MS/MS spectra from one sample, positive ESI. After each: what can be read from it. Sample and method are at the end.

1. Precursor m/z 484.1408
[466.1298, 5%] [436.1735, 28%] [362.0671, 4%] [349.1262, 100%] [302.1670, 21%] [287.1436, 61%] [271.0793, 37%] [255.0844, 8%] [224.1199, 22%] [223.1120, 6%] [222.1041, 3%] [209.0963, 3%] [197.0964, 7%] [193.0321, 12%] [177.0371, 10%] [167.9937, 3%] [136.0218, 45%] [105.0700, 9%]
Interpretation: Candidate ion formulas, none certain: C23H27NNaO7S+, score 0.63. If right, neutral C23H27NO7S, [M+Na]+. Assuming C23H27NNaO7S+: fragment formulas: 466.1298 C23H25NNaO6S+, 436.1735 C23H27NNaO6+, 362.0671 C15H17NNaO6S+, 223.1120 C16H15O+, 136.0218 C7H6NS+, 105.0700 C8H9+. RT = 6.0 min

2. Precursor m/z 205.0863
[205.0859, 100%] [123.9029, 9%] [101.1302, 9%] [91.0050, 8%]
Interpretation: Tentative composition C12H13O3+. A better scan would help confirm this. RT = 6.1 min

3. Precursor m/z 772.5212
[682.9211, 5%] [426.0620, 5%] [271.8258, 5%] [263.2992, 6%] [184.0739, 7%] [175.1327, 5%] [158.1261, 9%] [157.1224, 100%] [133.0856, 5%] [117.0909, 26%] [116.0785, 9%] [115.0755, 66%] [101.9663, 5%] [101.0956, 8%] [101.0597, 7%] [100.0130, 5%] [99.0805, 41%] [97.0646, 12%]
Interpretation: Fragments with one fitting formula: 157.1224 C9H17O2+, 117.0909 C6H13O2+, 115.0755 C6H11O2+, 101.0597 C5H9O2+, 99.0805 C6H11O+. RT = 6.1 min

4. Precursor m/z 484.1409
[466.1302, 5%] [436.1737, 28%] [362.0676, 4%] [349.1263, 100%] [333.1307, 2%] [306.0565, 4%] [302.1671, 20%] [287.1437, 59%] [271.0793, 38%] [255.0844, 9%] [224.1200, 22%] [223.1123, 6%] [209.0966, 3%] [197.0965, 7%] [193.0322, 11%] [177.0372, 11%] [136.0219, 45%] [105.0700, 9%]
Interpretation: Fragments with one fitting formula: 105.0700 C8H9+. Candidate ion formulas, none certain: C23H27NNaO7S+, score 0.46. RT = 5.8 min

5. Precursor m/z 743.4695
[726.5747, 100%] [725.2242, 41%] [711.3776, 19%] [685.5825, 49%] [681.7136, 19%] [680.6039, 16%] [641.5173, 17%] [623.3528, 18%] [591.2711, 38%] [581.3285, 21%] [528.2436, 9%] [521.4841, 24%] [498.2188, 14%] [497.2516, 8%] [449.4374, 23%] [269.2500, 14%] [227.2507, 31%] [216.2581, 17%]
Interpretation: Tentative composition C38H67N2O12+. Another ion of the same compound would help confirm this. Some main peaks are unassigned, so the spectrum may be mixed. RT = 6.2 min

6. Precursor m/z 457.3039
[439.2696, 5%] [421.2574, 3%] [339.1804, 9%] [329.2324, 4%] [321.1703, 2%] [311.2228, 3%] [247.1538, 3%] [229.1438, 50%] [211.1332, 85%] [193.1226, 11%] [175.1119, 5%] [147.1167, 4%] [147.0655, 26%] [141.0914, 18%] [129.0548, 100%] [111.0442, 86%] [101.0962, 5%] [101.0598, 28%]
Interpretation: Fragments with one fitting formula: 147.0655 C6H11O4+, 141.0914 C8H13O2+, 129.0548 C6H9O3+, 111.0442 C6H7O2+, 101.0598 C5H9O2+. Candidate ion formulas, none certain: C20H46N2O7P+, score 0.28. RT = 6.1 min

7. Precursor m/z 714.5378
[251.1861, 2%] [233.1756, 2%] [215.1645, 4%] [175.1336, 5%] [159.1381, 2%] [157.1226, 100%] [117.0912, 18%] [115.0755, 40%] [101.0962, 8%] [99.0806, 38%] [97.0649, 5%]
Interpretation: Tentative composition C36H76NO12+. RT = 6.0 min.
Structure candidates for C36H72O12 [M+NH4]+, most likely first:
- C=CCOCC(C)OCC(C)OCC(C)OCC(C)OCC(C)OCC(C)OCC(C)OCC(C)OCC(C)OCC(C)OCC(C)O (in silico): 0.17
- none of these: 0.83
Peak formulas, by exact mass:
- 175.1336 = C9H19O3+
- 157.1226 = C9H17O2+
- 117.0912 = C6H13O2+
- 115.0755 = C6H11O2+
- 101.0962 = C6H13O+
- 99.0806 = C6H11O+
- 97.0649 = C6H9O+

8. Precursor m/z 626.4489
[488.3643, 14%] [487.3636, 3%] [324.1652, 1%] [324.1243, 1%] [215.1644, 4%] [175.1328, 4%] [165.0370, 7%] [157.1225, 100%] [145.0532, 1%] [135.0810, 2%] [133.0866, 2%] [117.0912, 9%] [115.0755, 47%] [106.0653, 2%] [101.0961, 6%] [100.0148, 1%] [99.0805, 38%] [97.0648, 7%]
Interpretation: Fragments with one fitting formula: 157.1225 C9H17O2+, 117.0912 C6H13O2+, 115.0755 C6H11O2+, 101.0961 C6H13O+, 99.0805 C6H11O+, 97.0648 C6H9O+. RT = 5.7 min

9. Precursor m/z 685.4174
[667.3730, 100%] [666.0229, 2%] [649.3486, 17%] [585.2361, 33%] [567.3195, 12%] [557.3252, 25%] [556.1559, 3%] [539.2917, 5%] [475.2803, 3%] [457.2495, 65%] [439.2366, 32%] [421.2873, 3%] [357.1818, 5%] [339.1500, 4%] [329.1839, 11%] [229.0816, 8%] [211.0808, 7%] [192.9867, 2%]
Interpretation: Tentative composition C36H61O12+. A better scan would help confirm this. Some main peaks are unassigned, so the spectrum may be mixed. RT = 6.1 min

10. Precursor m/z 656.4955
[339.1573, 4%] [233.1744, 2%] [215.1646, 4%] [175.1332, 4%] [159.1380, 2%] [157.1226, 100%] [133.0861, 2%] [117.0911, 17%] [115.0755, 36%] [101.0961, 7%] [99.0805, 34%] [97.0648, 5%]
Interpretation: Ion C33H70NO11+, likely [M+NH4]+ of C33H66O11; structure open. RT = 5.7 min.
Structure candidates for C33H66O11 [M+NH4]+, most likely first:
- C=CCOCC(C)OCC(C)OCC(C)OCC(C)OCC(C)OCC(C)OCC(C)OCC(C)OCC(C)OCC(C)O (in silico): 0.09
- C=CCOC(C)COC(C)COC(C)COC(C)COC(C)COC(C)COC(C)COC(C)COC(C)COC(C)CO (in silico): 0.06
- C=CCOCCCOCCCOCCCOCCCOCCCOCCCOCCCOCCCOCCCOCC(C)O: 0.05
- CCC(C)(C)C(=O)OCC(C)OCC(C)OCC(C)OCC(C)OCC(C)OCC(C)OCC(C)OCC(C)OCC(C)O: 0.03
- none of these: 0.77
Peak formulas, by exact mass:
- 215.1646 = C12H23O3+
- 175.1332 = C9H19O3+
- 157.1226 = C9H17O2+
- 117.0911 = C6H13O2+
- 115.0755 = C6H11O2+
- 101.0961 = C6H13O+
- 99.0805 = C6H11O+
- 97.0648 = C6H9O+

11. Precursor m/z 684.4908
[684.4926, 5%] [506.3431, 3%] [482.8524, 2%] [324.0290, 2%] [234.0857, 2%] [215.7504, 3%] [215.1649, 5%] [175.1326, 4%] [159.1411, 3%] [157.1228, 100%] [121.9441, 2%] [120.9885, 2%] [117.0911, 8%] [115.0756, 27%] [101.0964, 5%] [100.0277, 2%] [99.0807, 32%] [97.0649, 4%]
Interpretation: Fragments with one fitting formula: 157.1228 C9H17O2+, 117.0911 C6H13O2+, 115.0756 C6H11O2+, 101.0964 C6H13O+, 99.0807 C6H11O+. RT = 6.1 min

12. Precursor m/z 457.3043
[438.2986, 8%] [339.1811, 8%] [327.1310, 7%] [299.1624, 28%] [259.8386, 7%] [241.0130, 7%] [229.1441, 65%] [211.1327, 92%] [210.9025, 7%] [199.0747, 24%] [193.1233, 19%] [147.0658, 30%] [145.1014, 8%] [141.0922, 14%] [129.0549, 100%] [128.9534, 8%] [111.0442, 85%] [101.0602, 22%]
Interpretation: Fragments with one fitting formula: 145.1014 C11H13+, 129.0549 C6H9O3+, 111.0442 C6H7O2+, 101.0602 C5H9O2+. RT = 6.0 min

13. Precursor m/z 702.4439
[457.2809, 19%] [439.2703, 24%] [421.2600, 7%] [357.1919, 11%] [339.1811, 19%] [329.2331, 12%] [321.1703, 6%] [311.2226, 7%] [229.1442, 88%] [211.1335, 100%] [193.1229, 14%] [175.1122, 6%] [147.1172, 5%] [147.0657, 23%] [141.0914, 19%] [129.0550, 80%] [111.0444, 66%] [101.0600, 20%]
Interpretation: Ion C36H64NO12+, likely [M+NH4]+ of C36H60O12; structure open. RT = 6.1 min.
Peak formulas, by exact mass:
- 457.2809 = C24H41O8+
- 439.2703 = C24H39O7+
- 421.2600 = C24H37O6+
- 357.1919 = C18H29O7+
- 339.1811 = C18H27O6+
- 329.2331 = C18H33O5+
- 321.1703 = C18H25O5+
- 311.2226 = C18H31O4+
- 229.1442 = C12H21O4+
- 211.1335 = C12H19O3+
- 193.1229 = C12H17O2+
- 175.1122 = C12H15O+
- 147.1172 = C11H15+
- 147.0657 = C6H11O4+
- 141.0914 = C8H13O2+
- 129.0550 = C6H9O3+
- 111.0444 = C6H7O2+
- 101.0600 = C5H9O2+

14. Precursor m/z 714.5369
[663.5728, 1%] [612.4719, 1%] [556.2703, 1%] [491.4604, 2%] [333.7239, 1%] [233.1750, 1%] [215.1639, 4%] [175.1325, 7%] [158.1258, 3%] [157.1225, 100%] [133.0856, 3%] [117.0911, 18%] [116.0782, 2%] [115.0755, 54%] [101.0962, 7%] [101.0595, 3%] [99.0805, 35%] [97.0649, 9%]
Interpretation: Tentative composition C36H76NO12+. RT = 5.9 min.
Structure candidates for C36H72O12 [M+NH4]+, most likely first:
- C=CCOCC(C)OCC(C)OCC(C)OCC(C)OCC(C)OCC(C)OCC(C)OCC(C)OCC(C)OCC(C)OCC(C)O (in silico): 0.17
- none of these: 0.83
Peak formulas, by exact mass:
- 215.1639 = C12H23O3+
- 175.1325 = C9H19O3+
- 157.1225 = C9H17O2+
- 117.0911 = C6H13O2+
- 115.0755 = C6H11O2+
- 101.0962 = C6H13O+
- 99.0805 = C6H11O+
- 97.0649 = C6H9O+

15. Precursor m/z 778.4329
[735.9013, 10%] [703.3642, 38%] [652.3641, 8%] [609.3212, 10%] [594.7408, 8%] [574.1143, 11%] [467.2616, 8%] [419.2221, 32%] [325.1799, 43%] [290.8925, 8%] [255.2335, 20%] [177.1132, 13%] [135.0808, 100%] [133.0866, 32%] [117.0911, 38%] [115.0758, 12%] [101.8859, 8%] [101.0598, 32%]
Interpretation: Tentative composition C48H60NO8+. A better scan would help confirm this. RT = 6.3 min.
Peak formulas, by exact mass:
- 703.3642 = C45H51O7+ loss of C3H9NO
- 652.3641 = C41H50NO6+
- 609.3212 = C39H45O6+
- 419.2221 = C27H31O4+
- 325.1799 = C21H25O3+
- 135.0808 = C9H11O+
- 117.0911 = C6H13O2+
- 115.0758 = C6H11O2+
- 101.0598 = C5H9O2+

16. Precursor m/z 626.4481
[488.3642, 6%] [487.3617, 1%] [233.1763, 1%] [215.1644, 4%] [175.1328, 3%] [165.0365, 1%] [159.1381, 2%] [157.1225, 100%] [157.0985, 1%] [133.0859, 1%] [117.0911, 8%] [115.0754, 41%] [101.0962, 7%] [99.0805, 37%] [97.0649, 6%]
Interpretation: Fragments with one fitting formula: 157.1225 C9H17O2+, 117.0911 C6H13O2+, 115.0754 C6H11O2+, 101.0962 C6H13O+, 99.0805 C6H11O+, 97.0649 C6H9O+. RT = 5.9 min

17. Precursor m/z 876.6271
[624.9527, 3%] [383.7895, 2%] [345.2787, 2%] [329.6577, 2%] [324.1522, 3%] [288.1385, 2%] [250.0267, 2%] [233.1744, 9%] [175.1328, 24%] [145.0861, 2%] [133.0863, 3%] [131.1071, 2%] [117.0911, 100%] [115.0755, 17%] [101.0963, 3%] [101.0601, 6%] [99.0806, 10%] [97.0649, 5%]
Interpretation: Fragments with one fitting formula: 117.0911 C6H13O2+, 115.0755 C6H11O2+, 101.0601 C5H9O2+, 99.0806 C6H11O+. RT = 5.6 min

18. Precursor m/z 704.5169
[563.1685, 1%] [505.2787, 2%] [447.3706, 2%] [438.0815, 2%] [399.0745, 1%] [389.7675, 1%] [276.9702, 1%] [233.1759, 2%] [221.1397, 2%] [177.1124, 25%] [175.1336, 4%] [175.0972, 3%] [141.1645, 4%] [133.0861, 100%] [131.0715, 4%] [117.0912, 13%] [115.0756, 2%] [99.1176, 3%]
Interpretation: [M+NH4]+ of C34H70O13; a weak lead is CCCCCCCCCCOCCOCCOCCOCCOCCOCCOCCOCCOCCOCCOCCOCCO or something close to it. Class: Organooxygen compounds. RT = 5.6 min.
Structure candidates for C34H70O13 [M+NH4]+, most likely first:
- CCCCCCCCCCOCCOCCOCCOCCOCCOCCOCCOCCOCCOCCOCCOCCO: 0.54
- none of these: 0.46
Peak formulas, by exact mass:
- 177.1124 = C8H17O4+
- 133.0861 = C6H13O3+
- 117.0912 = C6H13O2+

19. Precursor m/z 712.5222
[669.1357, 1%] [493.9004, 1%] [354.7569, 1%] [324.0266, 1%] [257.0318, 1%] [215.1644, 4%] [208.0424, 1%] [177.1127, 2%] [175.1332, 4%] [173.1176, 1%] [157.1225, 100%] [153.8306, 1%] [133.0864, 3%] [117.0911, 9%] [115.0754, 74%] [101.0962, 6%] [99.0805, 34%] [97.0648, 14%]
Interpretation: Fragments with one fitting formula: 157.1225 C9H17O2+, 117.0911 C6H13O2+, 115.0754 C6H11O2+, 101.0962 C6H13O+, 99.0805 C6H11O+, 97.0648 C6H9O+. RT = 5.8 min

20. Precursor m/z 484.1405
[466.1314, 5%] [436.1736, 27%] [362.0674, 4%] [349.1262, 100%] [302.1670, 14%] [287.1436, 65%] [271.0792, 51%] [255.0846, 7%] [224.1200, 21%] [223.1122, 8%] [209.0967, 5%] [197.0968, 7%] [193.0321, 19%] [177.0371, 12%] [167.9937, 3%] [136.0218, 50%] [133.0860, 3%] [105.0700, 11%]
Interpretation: Candidate ion formulas, none certain: C23H27NNaO7S+, score 0.53. If right, neutral C23H27NO7S, [M+Na]+. Assuming C23H27NNaO7S+: main product ions: 466.1314 C23H25NNaO6S+, 436.1736 C23H27NNaO6+, 362.0674 C15H17NNaO6S+, 136.0218 C7H6NS+, 105.0700 C8H9+. RT = 6.3 min

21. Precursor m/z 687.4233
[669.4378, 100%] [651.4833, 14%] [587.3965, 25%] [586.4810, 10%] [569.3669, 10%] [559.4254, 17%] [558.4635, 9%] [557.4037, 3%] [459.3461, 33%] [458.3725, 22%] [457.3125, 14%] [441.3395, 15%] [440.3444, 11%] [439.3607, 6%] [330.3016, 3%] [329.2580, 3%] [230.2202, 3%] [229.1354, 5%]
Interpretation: Tentative composition C36H61O12+. What was isolated is the M+2 isotope of that ion. RT = 6.2 min

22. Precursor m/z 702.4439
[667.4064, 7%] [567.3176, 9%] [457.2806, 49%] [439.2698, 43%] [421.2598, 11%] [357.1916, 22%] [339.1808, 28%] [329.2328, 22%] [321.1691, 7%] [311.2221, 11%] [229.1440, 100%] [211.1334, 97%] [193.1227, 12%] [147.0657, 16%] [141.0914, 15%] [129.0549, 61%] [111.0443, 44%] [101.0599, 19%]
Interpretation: Ion C36H64NO12+, likely [M+NH4]+ of C36H60O12; structure open. RT = 6.4 min.
Peak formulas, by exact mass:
- 667.4064 = C36H59O11+ loss of H2O + NH3
- 457.2806 = C24H41O8+
- 439.2698 = C24H39O7+
- 421.2598 = C24H37O6+
- 357.1916 = C18H29O7+
- 339.1808 = C18H27O6+
- 329.2328 = C18H33O5+
- 321.1691 = C18H25O5+
- 311.2221 = C18H31O4+
- 229.1440 = C12H21O4+
- 211.1334 = C12H19O3+
- 193.1227 = C12H17O2+
- 147.0657 = C6H11O4+
- 141.0914 = C8H13O2+
- 129.0549 = C6H9O3+
- 111.0443 = C6H7O2+
- 101.0599 = C5H9O2+

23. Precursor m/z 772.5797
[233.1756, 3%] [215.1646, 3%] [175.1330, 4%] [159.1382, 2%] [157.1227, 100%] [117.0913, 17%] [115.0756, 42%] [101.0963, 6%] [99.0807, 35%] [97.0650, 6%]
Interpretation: Tentative composition C39H82NO13+. RT = 6.3 min.
Structure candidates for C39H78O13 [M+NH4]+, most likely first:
- C=CCOCC(C)OCC(C)OCC(C)OCC(C)OCC(C)OCC(C)OCC(C)OCC(C)OCC(C)OCC(C)OCC(C)OCC(C)O (in silico): 0.09
- C=CCOC(C)COC(C)COC(C)COC(C)COC(C)COC(C)COC(C)COC(C)COC(C)COC(C)COC(C)COC(C)CO (in silico): 0.04
- none of these: 0.87
Peak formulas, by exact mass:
- 175.1330 = C9H19O3+
- 157.1227 = C9H17O2+
- 117.0913 = C6H13O2+
- 115.0756 = C6H11O2+
- 101.0963 = C6H13O+
- 99.0807 = C6H11O+
- 97.0650 = C6H9O+

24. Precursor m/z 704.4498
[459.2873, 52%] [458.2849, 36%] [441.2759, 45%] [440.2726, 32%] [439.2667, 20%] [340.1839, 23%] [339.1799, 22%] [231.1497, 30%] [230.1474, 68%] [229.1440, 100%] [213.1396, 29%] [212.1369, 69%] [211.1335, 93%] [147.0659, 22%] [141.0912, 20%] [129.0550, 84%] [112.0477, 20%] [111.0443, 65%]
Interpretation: Tentative composition C36H64NO12+. What was isolated is the M+2 isotope of that ion. RT = 6.1 min

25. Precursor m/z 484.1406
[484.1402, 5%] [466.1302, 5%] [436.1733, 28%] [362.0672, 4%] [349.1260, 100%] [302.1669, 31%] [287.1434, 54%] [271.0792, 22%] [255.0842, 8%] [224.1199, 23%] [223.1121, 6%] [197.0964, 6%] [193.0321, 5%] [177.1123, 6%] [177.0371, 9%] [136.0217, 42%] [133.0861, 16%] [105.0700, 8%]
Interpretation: Fragments with one fitting formula: 133.0861 C6H13O3+, 105.0700 C8H9+. Candidate ion formulas, none certain: C23H27NNaO7S+, score 0.49. RT = 6.1 min

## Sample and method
Source: Homo sapiens
MS platform: LTQ Orbitrap Velos
Preparation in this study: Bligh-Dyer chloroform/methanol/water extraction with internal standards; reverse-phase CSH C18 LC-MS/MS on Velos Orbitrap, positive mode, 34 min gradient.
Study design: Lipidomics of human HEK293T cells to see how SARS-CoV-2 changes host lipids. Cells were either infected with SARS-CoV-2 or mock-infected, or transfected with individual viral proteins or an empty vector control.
This injection: treatment: viral protein NSP5 C145A mutant plasmid; time: 48 h; strain: HEK293T; material: cells
Dataset: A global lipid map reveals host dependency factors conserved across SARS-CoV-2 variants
